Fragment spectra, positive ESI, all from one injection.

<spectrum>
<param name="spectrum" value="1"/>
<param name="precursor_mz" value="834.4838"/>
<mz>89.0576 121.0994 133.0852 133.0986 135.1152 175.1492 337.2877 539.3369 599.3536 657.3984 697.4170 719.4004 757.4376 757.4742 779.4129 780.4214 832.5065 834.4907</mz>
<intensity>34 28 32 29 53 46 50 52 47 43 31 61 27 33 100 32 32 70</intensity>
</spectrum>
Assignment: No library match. No formula scored well. Eluted at 6.8 min.

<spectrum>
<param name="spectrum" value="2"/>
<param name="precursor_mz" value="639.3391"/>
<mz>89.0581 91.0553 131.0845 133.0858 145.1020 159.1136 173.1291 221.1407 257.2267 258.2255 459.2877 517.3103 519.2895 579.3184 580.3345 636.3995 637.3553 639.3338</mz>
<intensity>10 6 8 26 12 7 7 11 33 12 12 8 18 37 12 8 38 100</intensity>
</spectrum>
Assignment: Tentative composition C31H52NaO12+. A better scan would help confirm this. (p = 0.67). Eluted at 6.8 min.
Peak assignments: 639.3338 precursor | 579.3184 C31H47O10+ (H5NaO2 lost) | 519.2895 C27H44NaO8+ (C4H8O4 lost) | 517.3103 C28H46NaO7+ (C3H6O5 lost) | 257.2267 C19H29+ | 131.0845 C10H11+

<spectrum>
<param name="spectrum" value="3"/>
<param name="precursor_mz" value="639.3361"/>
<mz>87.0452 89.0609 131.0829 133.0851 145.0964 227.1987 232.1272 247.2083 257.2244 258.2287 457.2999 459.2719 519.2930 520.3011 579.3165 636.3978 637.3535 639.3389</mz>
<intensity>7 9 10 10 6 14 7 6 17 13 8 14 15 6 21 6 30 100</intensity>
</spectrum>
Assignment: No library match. No formula scored well. Losses from the precursor: C6H12O6 to 459.2719. Small ions: 145.0964 C6H13N2O2+. Eluted at 6.7 min.

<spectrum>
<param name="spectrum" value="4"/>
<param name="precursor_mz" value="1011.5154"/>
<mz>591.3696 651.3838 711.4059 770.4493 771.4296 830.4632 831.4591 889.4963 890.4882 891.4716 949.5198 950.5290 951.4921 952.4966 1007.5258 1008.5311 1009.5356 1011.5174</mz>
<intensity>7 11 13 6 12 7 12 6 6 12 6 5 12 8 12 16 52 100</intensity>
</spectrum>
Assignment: Tentative composition C49H80NaO20+. A better scan would help confirm this. (p = 0.76). Eluted at 6.8 min.
Peak assignments: 1011.5174 precursor | 890.4882 C44H74O18+• | 711.4059 C39H60NaO10+ | 651.3838 C37H56NaO8+

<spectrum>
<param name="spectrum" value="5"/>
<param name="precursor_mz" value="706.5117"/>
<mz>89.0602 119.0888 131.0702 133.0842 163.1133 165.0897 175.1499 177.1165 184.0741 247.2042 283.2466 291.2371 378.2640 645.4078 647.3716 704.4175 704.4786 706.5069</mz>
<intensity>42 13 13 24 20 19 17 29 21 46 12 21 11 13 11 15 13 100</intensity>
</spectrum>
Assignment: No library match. No formula scored well. Small ions: 131.0702 C6H11O3+, 89.0602 C4H9O2+. Commonly read as 89.0602 (polyethylene glycol unit), though other structures fit. Eluted at 6.8 min.

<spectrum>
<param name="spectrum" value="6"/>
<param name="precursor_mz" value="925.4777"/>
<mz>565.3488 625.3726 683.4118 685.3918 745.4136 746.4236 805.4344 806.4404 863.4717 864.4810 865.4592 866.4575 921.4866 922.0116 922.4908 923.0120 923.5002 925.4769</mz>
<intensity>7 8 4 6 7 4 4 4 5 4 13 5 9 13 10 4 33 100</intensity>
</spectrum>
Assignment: Tentative composition C45H74NaO18+. A better scan would help confirm this. (p = 0.76). Eluted at 6.8 min.
Peak assignments: 925.4769 precursor | 866.4575 C43H71NaO16+• | 865.4592 C45H69O16+ (H5NaO2 lost) | 864.4810 C44H73NaO15+• | 863.4717 C44H72NaO15+ (CH2O3 lost) | 745.4136 C39H62NaO12+ (C6H12O6 lost) | 683.4118 C38H60NaO9+ | 565.3488 C33H50NaO6+

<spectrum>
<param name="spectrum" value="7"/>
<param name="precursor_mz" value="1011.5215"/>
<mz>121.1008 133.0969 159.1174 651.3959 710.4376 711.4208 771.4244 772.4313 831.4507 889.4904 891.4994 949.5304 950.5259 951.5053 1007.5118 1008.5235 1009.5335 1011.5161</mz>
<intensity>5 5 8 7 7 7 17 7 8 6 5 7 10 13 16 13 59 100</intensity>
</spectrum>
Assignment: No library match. No formula scored well. Small ions: 159.1174 C12H15+, 121.1008 C9H13+. Eluted at 6.8 min.

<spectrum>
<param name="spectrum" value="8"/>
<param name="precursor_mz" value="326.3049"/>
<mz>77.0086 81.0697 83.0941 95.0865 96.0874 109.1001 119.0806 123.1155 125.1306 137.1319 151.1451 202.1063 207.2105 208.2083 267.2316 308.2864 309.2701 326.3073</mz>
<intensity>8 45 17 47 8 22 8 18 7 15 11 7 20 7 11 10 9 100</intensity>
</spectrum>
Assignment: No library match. No formula scored well. Losses from the precursor: C3H9N to 267.2316. Small ions: 137.1319 C10H17+, 119.0806 C4H11N2O2+, 109.1001 C8H13+, 81.0697 C6H9+. Eluted at 6.9 min.

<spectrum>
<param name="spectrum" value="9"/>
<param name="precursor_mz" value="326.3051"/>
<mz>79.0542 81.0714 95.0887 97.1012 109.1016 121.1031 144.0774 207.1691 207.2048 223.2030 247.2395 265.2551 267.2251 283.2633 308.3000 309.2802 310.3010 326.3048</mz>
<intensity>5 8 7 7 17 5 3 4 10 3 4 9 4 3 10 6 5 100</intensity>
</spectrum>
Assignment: Composition C20H40NO2+; not identified further. Eluted at 6.9 min.

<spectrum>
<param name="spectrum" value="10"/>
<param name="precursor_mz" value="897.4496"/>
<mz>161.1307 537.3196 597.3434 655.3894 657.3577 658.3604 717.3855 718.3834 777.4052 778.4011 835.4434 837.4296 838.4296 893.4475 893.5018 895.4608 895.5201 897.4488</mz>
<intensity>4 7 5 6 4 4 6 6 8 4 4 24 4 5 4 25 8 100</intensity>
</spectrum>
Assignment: Tentative composition C43H70NaO18+. A better scan would help confirm this. (p = 0.78). Eluted at 6.7 min.
Peak assignments: 897.4488 precursor | 837.4296 C43H65O16+ (H5NaO2 lost) | 835.4434 C42H68NaO15+ (CH2O3 lost) | 718.3834 C37H59NaO12+• | 657.3577 C35H54NaO10+

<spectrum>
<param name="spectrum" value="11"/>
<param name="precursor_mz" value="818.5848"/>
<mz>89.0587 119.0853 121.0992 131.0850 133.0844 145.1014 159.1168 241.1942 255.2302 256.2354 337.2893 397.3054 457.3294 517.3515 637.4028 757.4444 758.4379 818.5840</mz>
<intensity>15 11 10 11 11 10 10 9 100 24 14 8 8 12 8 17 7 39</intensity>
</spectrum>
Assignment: Tentative composition C44H85NO10P+. Eluted at 6.8 min.
Peak assignments: 818.5840 precursor | 637.4028 C32H62O10P+ (C12H23N lost) | 457.3294 C22H50O7P+ | 397.3054 C20H46O5P+ | 337.2893 C25H37+ | 255.2302 C16H31O2+ | 241.1942 C18H25+ | 159.1168 C12H15+ | 145.1014 C11H13+ | 131.0850 C10H11+ | 119.0853 C9H11+

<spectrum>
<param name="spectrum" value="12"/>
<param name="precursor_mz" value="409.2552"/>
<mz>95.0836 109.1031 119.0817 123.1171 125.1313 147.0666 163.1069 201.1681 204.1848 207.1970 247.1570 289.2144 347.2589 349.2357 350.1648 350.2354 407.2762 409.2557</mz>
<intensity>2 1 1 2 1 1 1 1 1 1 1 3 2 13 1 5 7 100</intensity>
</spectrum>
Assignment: Ion C21H38NaO6+, likely [M+Na]+ of C21H38O6; structure open. (p = 0.73). Eluted at 6.9 min.
Peak assignments: 409.2557 precursor | 125.1313 C9H17+ | 123.1171 C9H15+

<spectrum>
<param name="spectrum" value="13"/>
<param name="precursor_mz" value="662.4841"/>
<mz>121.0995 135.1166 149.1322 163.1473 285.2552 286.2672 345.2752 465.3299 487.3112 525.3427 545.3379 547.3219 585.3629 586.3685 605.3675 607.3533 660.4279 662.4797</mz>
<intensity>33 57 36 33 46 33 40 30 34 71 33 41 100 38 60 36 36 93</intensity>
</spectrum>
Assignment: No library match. No formula scored well. Small ions: 163.1473 C12H19+, 149.1322 C11H17+, 135.1166 C10H15+. Eluted at 6.8 min.

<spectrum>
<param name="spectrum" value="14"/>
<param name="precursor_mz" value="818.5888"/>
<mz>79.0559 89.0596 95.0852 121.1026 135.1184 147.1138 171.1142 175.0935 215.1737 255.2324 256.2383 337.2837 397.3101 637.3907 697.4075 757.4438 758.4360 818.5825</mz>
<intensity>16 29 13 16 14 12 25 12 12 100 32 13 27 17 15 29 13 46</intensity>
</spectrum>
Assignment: Tentative composition C44H85NO10P+. Eluted at 6.8 min.
Peak assignments: 818.5825 precursor | 397.3101 C27H41O2+ | 337.2837 C18H42O3P+ | 255.2324 C16H31O2+ | 95.0852 C7H11+

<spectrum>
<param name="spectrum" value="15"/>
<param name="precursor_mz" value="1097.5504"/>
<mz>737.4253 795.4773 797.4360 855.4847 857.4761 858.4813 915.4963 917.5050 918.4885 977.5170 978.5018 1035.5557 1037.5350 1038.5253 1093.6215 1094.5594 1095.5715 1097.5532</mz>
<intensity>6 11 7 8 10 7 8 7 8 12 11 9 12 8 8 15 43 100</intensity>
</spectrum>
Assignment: Tentative composition C53H86NaO22+. A better scan would help confirm this. Eluted at 6.9 min.

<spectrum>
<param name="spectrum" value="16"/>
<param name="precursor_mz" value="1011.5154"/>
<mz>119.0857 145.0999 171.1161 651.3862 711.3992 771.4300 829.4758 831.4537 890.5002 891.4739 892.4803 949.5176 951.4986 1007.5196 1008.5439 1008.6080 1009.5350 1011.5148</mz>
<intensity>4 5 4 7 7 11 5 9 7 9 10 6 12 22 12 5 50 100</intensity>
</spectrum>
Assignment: Tentative composition C49H80NaO20+. A better scan would help confirm this. Eluted at 6.8 min.

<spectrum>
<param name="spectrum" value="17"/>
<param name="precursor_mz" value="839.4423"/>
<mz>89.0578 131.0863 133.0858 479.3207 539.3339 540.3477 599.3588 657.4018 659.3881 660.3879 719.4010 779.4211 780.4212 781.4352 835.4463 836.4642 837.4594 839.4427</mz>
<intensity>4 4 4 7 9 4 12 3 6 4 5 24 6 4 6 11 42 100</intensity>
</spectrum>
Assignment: Tentative composition C41H68NaO16+. A better scan would help confirm this. (p = 0.77). Eluted at 6.7 min.
Peak assignments: 839.4427 precursor | 780.4212 C39H65NaO14+• | 719.4010 C39H59O12+ (C2H9NaO4 lost) | 599.3588 C28H55O13+ | 539.3339 C31H48NaO6+ | 479.3207 C24H47O9+

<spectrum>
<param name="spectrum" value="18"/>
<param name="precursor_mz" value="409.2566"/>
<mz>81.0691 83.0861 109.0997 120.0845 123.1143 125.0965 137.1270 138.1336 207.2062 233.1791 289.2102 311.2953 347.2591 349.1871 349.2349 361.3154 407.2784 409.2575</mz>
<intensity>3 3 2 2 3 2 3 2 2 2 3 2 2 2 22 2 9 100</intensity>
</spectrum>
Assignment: Tentative composition C21H38NaO6+. A better scan would help confirm this. (p = 0.78). Eluted at 6.9 min.
Peak assignments: 409.2575 precursor | 349.2349 C19H34NaO4+ (C2H4O2 lost) | 125.0965 C8H13O+ | 83.0861 C6H11+ | 81.0691 C6H9+

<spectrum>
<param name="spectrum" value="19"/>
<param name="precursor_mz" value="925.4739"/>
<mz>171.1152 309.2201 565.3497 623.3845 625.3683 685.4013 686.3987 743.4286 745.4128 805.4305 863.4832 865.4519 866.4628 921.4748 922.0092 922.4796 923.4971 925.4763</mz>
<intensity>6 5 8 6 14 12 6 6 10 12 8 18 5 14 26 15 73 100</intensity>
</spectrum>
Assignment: Tentative composition C45H74NaO18+. A better scan would help confirm this. Eluted at 6.8 min.

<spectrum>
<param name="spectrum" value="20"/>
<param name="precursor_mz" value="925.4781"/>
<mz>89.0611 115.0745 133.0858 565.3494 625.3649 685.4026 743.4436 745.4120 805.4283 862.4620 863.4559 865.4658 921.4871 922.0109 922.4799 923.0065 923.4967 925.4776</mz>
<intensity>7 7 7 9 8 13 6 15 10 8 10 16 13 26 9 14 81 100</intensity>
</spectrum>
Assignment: Tentative composition C45H74NaO18+. A better scan would help confirm this. Eluted at 6.8 min.

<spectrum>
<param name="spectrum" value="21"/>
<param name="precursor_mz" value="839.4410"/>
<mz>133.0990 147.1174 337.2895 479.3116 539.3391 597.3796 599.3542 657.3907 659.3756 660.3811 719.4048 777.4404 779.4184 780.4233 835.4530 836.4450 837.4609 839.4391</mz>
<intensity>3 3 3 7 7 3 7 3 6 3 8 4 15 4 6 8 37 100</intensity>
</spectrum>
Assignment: Tentative composition C41H68NaO16+. A better scan would help confirm this. Eluted at 6.8 min.

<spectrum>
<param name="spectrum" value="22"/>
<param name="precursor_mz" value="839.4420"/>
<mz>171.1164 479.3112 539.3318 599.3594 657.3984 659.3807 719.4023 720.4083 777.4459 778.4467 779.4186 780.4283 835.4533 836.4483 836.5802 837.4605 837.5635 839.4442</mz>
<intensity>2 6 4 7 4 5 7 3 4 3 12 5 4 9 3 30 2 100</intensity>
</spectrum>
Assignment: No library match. No formula scored well. Losses from the precursor: C2H4O2 to 779.4186, C6H12O6 to 659.3807. Small ions: 171.1164 C13H15+. Eluted at 6.8 min.

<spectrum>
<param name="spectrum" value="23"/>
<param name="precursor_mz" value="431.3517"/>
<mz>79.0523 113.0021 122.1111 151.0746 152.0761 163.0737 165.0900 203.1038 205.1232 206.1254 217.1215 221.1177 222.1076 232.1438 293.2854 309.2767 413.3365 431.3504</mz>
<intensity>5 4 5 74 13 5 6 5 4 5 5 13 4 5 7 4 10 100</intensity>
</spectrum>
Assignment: Tentative composition C28H47O3+. A better scan would help confirm this. (p = 0.88). Eluted at 6.8 min.
Peak assignments: 431.3504 precursor | 309.2767 C20H37O2+ (C8H10O lost) | 221.1177 C13H17O3+ | 217.1215 C14H17O2+ | 165.0900 C10H13O2+ | 151.0746 C9H11O2+

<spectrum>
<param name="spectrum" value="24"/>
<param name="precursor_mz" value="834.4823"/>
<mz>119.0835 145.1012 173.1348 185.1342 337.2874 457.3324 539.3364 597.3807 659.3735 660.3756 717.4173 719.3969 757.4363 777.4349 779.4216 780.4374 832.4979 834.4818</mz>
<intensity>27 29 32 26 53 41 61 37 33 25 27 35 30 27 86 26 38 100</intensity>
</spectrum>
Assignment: Tentative composition C41H72NO16+. (p = 0.60). Eluted at 6.8 min.
Peak assignments: 834.4818 precursor | 780.4374 C37H66NO16+ (C4H6 lost) | 757.4363 C39H65O14+ (C2H7NO2 lost) | 719.3969 C39H59O12+ (C2H13NO4 lost) | 717.4173 C40H61O11+ (CH11NO5 lost) | 660.3756 C29H58NO15+ (C12H14O lost) | 597.3807 C29H57O12+ | 337.2874 C25H37+ | 145.1012 C11H13+

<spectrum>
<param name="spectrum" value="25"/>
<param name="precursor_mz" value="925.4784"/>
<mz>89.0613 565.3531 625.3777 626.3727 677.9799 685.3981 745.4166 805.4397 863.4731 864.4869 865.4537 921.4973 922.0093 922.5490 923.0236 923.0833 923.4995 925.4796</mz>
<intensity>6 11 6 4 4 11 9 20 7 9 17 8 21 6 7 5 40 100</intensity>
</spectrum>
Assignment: Tentative composition C45H74NaO18+. A better scan would help confirm this. Eluted at 6.8 min.

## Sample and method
Organism or sample type: Homo sapiens
Mass spectrometer: maXis
Study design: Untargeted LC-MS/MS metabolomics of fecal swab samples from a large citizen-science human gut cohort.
This injection: extract: 90% ethanol, resuspended in 50% methanol; clinical group: healthy; material: feces
Data set: AmericanGut3K dataset
